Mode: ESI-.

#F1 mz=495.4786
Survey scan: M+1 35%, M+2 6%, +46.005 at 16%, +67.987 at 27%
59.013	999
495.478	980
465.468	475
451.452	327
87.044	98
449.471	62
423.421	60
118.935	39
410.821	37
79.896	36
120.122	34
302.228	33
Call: Composition C32H63O3-; not identified further. Retention time: 960 s. Collision energy 30.

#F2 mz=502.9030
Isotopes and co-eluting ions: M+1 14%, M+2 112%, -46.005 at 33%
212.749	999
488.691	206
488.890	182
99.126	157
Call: Likely inorganic or metal-containing ion. Retention time: 962 s. Collision energy 30.

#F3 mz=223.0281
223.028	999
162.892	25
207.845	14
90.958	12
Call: Likely inorganic or metal-containing ion. A better scan would help confirm this. Retention time: 963 s. Collision energy 30.

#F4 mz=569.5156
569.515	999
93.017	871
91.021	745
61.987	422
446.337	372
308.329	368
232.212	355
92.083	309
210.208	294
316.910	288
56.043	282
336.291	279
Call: Tentative composition C35H69O5-. Another ion of the same compound would help confirm this. Much of the strong signal is not assigned to this ion. The spectrum may be mixed. Retention time: 963 s. Collision energy 30.

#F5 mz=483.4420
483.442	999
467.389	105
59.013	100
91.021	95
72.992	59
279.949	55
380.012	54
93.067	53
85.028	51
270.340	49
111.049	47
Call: Tentative composition C30H59O4-. The spectrum may be mixed. Retention time: 963 s. Collision energy 30.

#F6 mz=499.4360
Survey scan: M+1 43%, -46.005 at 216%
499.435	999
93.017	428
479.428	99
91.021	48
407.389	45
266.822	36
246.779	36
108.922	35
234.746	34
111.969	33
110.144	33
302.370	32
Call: Tentative composition C30H59O5-. Another ion of the same compound would help confirm this. Retention time: 965 s. Collision energy 30.

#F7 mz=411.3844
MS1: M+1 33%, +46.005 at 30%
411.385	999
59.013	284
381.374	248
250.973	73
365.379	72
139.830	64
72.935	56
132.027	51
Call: Tentative composition C26H51O3-. A better scan would help confirm this. Retention time: 965 s. Collision energy 30.
Peak assignments: m/z 411.385 precursor; m/z 381.374 C25H49O2- loss of CH2O; m/z 365.379 C25H49O- loss of CH2O2; m/z 59.013 C2H3O2-

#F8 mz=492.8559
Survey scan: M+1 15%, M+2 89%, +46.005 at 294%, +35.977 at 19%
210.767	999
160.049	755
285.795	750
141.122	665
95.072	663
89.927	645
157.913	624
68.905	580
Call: Likely inorganic or metal-containing ion. Retention time: 966 s. Collision energy 30.

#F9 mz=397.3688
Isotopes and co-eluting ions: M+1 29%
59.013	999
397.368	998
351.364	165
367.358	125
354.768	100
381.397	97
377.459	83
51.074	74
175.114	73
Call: Composition C25H49O3-; not identified further. Retention time: 967 s. Collision energy 30.

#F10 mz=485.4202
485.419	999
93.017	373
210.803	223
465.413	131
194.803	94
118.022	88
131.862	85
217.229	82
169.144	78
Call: Tentative composition C29H57O5-. Another ion of the same compound would help confirm this. The spectrum may be mixed. Retention time: 967 s. Collision energy 30.

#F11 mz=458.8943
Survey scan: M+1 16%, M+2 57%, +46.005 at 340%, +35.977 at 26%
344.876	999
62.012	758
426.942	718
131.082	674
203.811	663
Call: Likely inorganic or metal-containing ion. Retention time: 968 s. Collision energy 30.

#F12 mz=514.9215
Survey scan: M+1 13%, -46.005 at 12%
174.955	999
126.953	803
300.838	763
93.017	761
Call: Likely inorganic or metal-containing ion. Retention time: 968 s. Collision energy 30.

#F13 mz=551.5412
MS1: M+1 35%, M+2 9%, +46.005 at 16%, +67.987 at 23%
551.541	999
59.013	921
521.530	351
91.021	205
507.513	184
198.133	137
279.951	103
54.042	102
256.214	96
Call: Composition C36H71O3-; not identified further. Retention time: 969 s. Collision energy 30.

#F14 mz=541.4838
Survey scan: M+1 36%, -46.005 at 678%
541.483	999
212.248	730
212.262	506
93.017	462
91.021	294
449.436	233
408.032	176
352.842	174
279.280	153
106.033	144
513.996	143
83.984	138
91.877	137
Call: Composition C33H65O5-; not identified further. Another ion of the same compound would help confirm this. Much of the strong signal is not assigned to this ion. Retention time: 970 s. Collision energy 30.

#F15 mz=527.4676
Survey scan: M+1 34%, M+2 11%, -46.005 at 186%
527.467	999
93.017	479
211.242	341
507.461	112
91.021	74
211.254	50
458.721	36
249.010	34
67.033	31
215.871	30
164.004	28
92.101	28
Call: Tentative composition C32H63O5-. Another ion of the same compound would help confirm this. Retention time: 970 s. Collision energy 30.

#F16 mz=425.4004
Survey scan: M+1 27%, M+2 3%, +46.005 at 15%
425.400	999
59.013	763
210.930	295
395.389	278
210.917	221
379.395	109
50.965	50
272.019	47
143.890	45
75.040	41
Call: Composition C27H53O3-; not identified further. Retention time: 970 s. Collision energy 30.

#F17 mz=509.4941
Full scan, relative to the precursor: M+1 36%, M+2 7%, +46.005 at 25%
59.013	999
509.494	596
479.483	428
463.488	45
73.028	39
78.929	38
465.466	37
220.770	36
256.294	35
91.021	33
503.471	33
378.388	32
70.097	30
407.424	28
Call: Tentative composition C33H65O3-. Retention time: 972 s. Collision energy 30.
Peak assignments: m/z 509.494 precursor; m/z 479.483 C32H63O2- loss of CH2O; m/z 463.488 C32H63O- loss of CH2O2; m/z 59.013 C2H3O2-

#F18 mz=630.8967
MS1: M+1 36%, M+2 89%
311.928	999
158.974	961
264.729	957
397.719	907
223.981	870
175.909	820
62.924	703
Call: Likely inorganic or metal-containing ion. Retention time: 972 s. Collision energy 30.

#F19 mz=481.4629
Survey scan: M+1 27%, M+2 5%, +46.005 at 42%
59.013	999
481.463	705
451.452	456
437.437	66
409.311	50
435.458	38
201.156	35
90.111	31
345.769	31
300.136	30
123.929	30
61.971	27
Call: Composition C31H61O3-; not identified further. Retention time: 972 s. Collision energy 30.

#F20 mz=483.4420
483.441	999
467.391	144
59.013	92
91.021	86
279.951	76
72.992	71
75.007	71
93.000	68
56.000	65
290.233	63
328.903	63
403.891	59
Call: Tentative composition C30H59O4-. The spectrum may be mixed. Retention time: 974 s. Collision energy 30.

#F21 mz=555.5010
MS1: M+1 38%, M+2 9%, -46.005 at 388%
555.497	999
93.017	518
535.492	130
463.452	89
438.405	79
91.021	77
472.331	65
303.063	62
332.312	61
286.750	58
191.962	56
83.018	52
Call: Tentative composition C34H67O5-. Another ion of the same compound would help confirm this. Retention time: 975 s. Collision energy 30.

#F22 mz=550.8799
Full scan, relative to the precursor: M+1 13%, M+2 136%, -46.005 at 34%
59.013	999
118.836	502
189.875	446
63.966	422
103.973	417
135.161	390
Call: Likely inorganic or metal-containing ion. Retention time: 975 s. Collision energy 30.

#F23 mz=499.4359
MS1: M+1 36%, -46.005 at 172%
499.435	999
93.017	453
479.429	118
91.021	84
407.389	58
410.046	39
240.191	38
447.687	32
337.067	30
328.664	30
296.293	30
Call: Tentative composition C30H59O5-. Another ion of the same compound would help confirm this. Retention time: 975 s. Collision energy 30.

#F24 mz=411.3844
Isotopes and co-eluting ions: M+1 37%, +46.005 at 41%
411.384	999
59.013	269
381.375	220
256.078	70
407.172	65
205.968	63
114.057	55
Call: Tentative composition C26H51O3-. Retention time: 975 s. Collision energy 30.

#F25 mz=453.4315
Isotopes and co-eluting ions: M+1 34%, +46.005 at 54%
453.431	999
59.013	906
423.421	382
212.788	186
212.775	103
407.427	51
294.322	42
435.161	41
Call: Composition C29H57O3-; not identified further. Retention time: 976 s. Collision energy 30.

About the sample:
Mass spectrometer: Thermo Q Exactive HF-X Orbitrap
Sample metadata: method: reversed phase C30, polarity switching; run type: pooled QC; sec fraction: QC Pool; material: Blood (plasma); chromatography: Reversed phase; Thermo Accucore C30 (150 x 2.1 mm, 2.6 µm); sample source: Plasma VLDL Fraction
Project: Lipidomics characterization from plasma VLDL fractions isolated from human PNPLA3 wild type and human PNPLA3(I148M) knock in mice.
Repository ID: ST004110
